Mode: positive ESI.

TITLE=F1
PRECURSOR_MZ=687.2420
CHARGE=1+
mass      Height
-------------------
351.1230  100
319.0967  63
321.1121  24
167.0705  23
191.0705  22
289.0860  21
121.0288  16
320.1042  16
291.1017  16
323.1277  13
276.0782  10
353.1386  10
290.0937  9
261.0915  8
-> Candidate ion formulas, none certain: C38H39O12+ (100% of fragment height); C36H40NaO12+ (100% of fragment height). Eluted at 414 s.

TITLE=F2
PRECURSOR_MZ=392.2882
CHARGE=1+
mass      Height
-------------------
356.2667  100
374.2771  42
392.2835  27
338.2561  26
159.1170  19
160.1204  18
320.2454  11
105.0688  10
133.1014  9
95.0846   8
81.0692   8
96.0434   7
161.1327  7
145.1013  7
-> The ion is C24H39O4+. What was isolated is the M+1 isotope of that ion. Eluted at 416 s.

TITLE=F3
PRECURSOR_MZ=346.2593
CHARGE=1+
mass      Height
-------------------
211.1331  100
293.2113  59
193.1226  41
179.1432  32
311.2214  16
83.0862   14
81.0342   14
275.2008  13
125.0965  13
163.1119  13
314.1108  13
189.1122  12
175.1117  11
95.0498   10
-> Main product ions: 311.2214 C18H31O4+, 293.2113 C18H29O3+, 275.2008 C18H27O2+, 179.1432 C12H19O+, 83.0862 C6H11+, 81.0342 C5H5O+. Likely formula C18H32O5 ([M+NH4]+, ion C18H36NO5+). Estimated probability 0.95. Eluted at 417 s.

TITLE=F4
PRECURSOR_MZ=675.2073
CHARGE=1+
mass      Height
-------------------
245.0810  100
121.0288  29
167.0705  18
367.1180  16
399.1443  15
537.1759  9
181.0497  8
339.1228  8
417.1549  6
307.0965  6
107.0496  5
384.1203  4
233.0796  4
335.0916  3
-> Assigned ions: 537.1759 C29H29O10+, 399.1443 C22H23O7+, 367.1180 C21H19O6+, 245.0810 C14H13O4+, 167.0705 C9H11O3+, 121.0288 C7H5O2+. Tentative composition C36H35O13+. Estimated probability 0.61. Eluted at 420 s.

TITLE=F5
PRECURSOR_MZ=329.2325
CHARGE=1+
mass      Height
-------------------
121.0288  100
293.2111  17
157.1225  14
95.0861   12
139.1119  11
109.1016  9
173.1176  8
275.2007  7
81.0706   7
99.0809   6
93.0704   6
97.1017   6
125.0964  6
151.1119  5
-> Fragment formulas: 293.2111 C18H29O3+, 157.1225 C9H17O2+, 139.1119 C9H15O+, 121.0288 C7H5O2+, 109.1016 C8H13+, 95.0861 C7H11+. Likely formula C18H32O5 ([M+H]+, ion C18H33O5+). Estimated probability 0.86. Eluted at 420 s.

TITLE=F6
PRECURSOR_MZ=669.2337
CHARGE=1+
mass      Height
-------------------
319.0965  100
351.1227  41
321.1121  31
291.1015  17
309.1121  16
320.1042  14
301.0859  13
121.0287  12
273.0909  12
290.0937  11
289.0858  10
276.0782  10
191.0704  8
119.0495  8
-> Main product ions: 351.1227 C21H19O5+, 321.1121 C20H17O4+, 319.0965 C20H15O4+, 309.1121 C19H17O4+, 301.0859 C20H13O3+, 291.1015 C19H15O3+. Tentative composition C38H37O11+. Estimated probability 0.67. Eluted at 420 s.

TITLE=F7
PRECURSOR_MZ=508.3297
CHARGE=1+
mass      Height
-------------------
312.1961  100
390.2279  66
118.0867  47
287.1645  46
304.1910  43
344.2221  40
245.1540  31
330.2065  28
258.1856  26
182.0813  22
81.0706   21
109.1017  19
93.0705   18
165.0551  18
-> Candidate ion formulas, none certain: C28H46NO7+ (91% of fragment height). Under C28H46NO7+: peaks explained: 390.2279 C22H32NO5+, 118.0867 C5H12NO2+. Eluted at 422 s.

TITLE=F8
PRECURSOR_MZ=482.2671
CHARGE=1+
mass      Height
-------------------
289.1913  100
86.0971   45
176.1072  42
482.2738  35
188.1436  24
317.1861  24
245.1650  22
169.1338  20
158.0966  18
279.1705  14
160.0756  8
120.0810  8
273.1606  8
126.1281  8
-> Low-mass fragments fit 158.0966 C11H12N+, 126.1281 C8H16N+, 120.0810 C8H10N+, 86.0971 C5H12N+. Eluted at 422 s.

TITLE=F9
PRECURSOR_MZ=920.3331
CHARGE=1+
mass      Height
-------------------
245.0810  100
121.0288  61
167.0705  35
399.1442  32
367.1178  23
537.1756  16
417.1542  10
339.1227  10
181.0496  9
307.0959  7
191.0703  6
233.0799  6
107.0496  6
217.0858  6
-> Fragment formulas: 245.0810 C14H13O4+, 167.0705 C9H11O3+, 121.0288 C7H5O2+. Likely formula C47H50O18 ([M+NH4]+, ion C47H54NO18+). Estimated probability 0.76. Eluted at 423 s.

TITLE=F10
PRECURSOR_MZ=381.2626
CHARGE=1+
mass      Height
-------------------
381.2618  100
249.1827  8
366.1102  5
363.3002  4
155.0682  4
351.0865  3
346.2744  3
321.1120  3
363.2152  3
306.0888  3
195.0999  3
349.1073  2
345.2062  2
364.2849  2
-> Not annotated. Eluted at 424 s.

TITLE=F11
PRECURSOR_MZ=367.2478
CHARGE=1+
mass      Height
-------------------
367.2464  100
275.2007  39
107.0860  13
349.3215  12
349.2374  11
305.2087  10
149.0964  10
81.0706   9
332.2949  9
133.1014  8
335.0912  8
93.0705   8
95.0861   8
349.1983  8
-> Mass differences fit H2O to 349.2374. Low-mass fragments fit 149.0964 C10H13O+, 133.1014 C10H13+, 107.0860 C8H11+, 93.0705 C7H9+, 81.0706 C6H9+. Eluted at 427 s.

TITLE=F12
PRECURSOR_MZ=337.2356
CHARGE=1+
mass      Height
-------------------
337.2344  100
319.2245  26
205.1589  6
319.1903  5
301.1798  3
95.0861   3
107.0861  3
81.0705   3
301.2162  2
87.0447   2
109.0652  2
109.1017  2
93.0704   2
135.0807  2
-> Main product ions: 319.2245 C18H32NaO3+, 107.0861 C8H11+, 95.0861 C7H11+. Tentative composition C18H34NaO4+. Estimated probability 0.55. Eluted at 428 s.

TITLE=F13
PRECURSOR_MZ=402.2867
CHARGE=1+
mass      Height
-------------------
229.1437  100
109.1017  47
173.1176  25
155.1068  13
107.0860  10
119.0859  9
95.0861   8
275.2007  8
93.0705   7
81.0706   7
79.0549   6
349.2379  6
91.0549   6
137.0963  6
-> Candidate ion formulas, none certain: C21H40NO6+ (100% of fragment height). Low-mass fragments fit 173.1176 C9H17O3+, 119.0859 C9H11+, 109.1017 C8H13+, 107.0860 C8H11+, 95.0861 C7H11+. Eluted at 429 s.

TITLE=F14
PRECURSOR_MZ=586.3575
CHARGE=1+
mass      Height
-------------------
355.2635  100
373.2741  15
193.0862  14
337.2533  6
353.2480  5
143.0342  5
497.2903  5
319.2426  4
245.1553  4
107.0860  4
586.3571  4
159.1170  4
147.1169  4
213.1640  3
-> Tentative composition C30H52NO10+. This scan alone may not settle the call. Much of the strong signal is not assigned to this ion. Eluted at 430 s.

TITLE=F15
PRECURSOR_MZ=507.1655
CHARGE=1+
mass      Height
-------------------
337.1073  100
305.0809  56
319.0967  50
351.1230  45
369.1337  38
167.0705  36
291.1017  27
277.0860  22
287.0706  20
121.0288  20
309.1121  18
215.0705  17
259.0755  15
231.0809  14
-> Fragment formulas: 337.1073 C20H17O5+, 319.0967 C20H15O4+, 305.0809 C19H13O4+. Likely formula C28H26O9 ([M+H]+, ion C28H27O9+). Estimated probability 0.87. Eluted at 430 s.
Possible structures for C28H26O9 [M+H]+ (probability): 21% COc1cc(C2Oc3c(OC)cc(C=CC=O)cc3C2COC(=O)c2ccc(O)cc2)cc(OC)c1O (in silico); 79% none of these

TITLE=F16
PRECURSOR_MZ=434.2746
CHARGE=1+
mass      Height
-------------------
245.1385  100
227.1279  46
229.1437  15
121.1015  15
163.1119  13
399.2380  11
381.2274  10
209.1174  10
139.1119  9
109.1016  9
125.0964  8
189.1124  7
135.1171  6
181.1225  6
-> Peaks explained: 245.1385 C12H21O5+, 229.1437 C12H21O4+, 227.1279 C12H19O4+. Likely formula C21H36O8 ([M+NH4]+, ion C21H40NO8+). Estimated probability 0.90. Eluted at 434 s.

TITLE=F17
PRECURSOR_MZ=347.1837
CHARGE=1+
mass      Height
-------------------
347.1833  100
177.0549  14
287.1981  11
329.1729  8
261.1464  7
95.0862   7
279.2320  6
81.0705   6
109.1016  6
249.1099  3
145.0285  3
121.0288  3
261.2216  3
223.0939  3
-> Tentative composition C18H28NaO5+. Estimated probability 0.55. Eluted at 435 s.

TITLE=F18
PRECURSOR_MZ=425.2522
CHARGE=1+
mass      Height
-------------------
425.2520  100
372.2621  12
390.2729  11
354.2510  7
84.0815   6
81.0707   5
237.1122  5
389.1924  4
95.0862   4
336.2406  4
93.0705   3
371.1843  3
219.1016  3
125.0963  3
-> Low-mass fragments fit 125.0963 C8H13O+, 95.0862 C7H11+, 93.0705 C7H9+, 84.0815 C5H10N+, 81.0707 C6H9+. Eluted at 435 s.

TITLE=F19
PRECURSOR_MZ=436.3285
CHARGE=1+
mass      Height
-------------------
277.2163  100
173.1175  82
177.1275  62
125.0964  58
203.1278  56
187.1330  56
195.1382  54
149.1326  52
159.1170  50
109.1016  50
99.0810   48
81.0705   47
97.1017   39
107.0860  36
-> Main product ions: 177.1275 C12H17O+, 173.1175 C9H17O3+, 125.0964 C8H13O+. Likely formula C22H42O7 ([M+NH4]+, ion C22H46NO7+). Estimated probability 0.85. Eluted at 435 s.

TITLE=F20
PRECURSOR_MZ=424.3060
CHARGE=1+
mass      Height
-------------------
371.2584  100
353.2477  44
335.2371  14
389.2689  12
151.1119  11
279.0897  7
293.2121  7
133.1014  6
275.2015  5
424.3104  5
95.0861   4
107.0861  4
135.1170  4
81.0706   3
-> Peaks explained: 389.2689 C24H37O4+, 371.2584 C24H35O3+, 353.2477 C24H33O2+, 335.2371 C24H31O+, 293.2121 C18H29O3+, 151.1119 C10H15O+. Tentatively 3-Dehydrocholic acid, CC(CCC(=O)O)C1CCC2C3C(O)CC4CC(=O)CCC4(C)C3CC(O)C12C (C24H38O5, [M+NH4]+). Likely class: Steroids and steroid derivatives. Estimated probability 0.54. Eluted at 437 s.
Possible structures for C24H38O5 [M+NH4]+ (probability): 54% 3-Dehydrocholic acid, CC(CCC(=O)O)C1CCC2C3C(O)CC4CC(=O)CCC4(C)C3CC(O)C12C; 8% 6beta,12alpha-Dihydroxy-3-oxo-5beta-cholan-24-oic Acid, CC(CCC(=O)O)C1CCC2C3CC(O)C4CC(=O)CCC4(C)C3CC(O)C12C; 5% CC(CCC(=O)O)C1CCC2C3CCC4CC(O)CC(=O)C4(C)C3CC(O)C12C; 4% CC(CCC(=O)O)C1CCC2C3C(O)CC4CC(O)CCC4(C)C3C(=O)CC12C; 3% 3alpha,12beta-Dihydroxy-11-oxo-5beta-cholan-24-oic Acid, CC(CCC(=O)O)C1CCC2C3CCC4CC(O)CCC4(C)C3C(=O)C(O)C12C; 26% none of these

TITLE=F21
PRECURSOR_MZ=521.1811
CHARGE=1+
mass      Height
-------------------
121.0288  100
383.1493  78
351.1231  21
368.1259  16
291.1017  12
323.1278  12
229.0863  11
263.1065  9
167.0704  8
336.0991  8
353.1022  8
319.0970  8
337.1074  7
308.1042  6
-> Fragment formulas: 383.1493 C22H23O6+, 351.1231 C21H19O5+, 323.1278 C20H19O4+, 291.1017 C19H15O3+, 229.0863 C14H13O3+, 121.0288 C7H5O2+. Likely formula C29H28O9 ([M+H]+, ion C29H29O9+). Estimated probability 0.70. Eluted at 437 s.

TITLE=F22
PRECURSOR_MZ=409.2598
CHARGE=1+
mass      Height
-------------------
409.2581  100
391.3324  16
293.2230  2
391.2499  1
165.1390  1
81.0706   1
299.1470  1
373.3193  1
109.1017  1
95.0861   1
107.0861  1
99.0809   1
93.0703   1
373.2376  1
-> Tentative composition C23H37O6+. This spectrum alone may not be enough to confirm it. Eluted at 438 s.

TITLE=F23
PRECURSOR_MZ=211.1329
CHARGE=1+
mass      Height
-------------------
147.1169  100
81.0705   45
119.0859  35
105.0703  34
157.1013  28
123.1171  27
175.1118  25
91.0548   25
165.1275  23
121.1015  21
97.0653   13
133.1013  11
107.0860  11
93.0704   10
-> Peaks explained: 157.1013 C12H13+, 147.1169 C11H15+, 123.1171 C9H15+, 119.0859 C9H11+, 105.0703 C8H9+, 81.0705 C6H9+. A weak lead: FA 12:2;O2, C12H20O4, [M+H-H2O]+. Estimated probability 0.50. Eluted at 440 s.

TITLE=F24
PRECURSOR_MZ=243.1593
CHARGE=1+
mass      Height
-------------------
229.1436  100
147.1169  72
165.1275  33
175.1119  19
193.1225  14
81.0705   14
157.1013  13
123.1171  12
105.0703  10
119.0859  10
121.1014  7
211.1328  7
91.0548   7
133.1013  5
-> Fragments: 229.1436 C12H21O4+, 165.1275 C11H17O+, 147.1169 C11H15+. A weak lead: FA 12:2;O2 methyl ester, C13H22O4, [M+H]+. Estimated probability 0.55. Eluted at 441 s.

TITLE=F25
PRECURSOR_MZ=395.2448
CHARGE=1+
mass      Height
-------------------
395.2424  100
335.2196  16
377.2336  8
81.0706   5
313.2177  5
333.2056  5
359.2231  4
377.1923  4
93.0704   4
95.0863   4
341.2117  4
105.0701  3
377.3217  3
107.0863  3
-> Mass differences fit H2O to 377.2336, 2 H2O to 359.2231. Low-mass fragments fit 107.0863 C8H11+, 105.0701 C8H9+, 95.0863 C7H11+, 93.0704 C7H9+, 81.0706 C6H9+. Eluted at 443 s.

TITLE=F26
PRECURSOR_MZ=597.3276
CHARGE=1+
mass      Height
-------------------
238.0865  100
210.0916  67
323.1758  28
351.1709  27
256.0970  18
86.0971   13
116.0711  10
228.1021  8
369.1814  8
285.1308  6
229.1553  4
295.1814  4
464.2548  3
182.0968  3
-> Low-mass fragments fit 116.0711 C5H10NO2+, 86.0971 C5H12N+. Eluted at 444 s.

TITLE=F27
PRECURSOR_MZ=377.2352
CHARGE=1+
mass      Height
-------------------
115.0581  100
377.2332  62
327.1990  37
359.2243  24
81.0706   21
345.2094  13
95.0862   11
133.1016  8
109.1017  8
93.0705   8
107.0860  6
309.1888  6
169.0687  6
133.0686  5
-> Candidate ion formulas, none certain: C19H37O5S+ (97% of fragment height). Mass differences fit H2O to 359.2243, CH4O to 345.2094. Low-mass fragments fit 133.1016 C10H13+, 109.1017 C8H13+, 95.0862 C7H11+, 93.0705 C7H9+, 81.0706 C6H9+. Eluted at 444 s.

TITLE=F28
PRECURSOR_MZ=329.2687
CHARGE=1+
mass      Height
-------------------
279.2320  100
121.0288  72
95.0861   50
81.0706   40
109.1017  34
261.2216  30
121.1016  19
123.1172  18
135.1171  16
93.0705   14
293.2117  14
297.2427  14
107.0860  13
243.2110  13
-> Fragment formulas: 279.2320 C18H31O2+, 95.0861 C7H11+, 81.0706 C6H9+. Likely formula C19H36O4 ([M+H]+, ion C19H37O4+). Estimated probability 0.85. Eluted at 447 s.

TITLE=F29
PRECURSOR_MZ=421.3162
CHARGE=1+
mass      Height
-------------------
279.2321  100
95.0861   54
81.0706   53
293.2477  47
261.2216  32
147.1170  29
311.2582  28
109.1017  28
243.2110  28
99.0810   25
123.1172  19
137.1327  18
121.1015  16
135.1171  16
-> Candidate ion formulas, none certain: C22H45O7+ (79% of fragment height). Low-mass fragments fit 147.1170 C11H15+, 109.1017 C8H13+, 99.0810 C6H11O+, 95.0861 C7H11+, 81.0706 C6H9+. Eluted at 447 s.

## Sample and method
Source: Mus musculus
Mass spectrometer: Q Exactive
Preparation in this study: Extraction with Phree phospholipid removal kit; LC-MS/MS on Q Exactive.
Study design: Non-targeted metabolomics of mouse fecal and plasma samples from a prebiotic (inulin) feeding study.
Sample: treatment: inulin prebiotic; extract: Phree phospholipid removal kit
Study: Plasma and Fecal Samples
Repository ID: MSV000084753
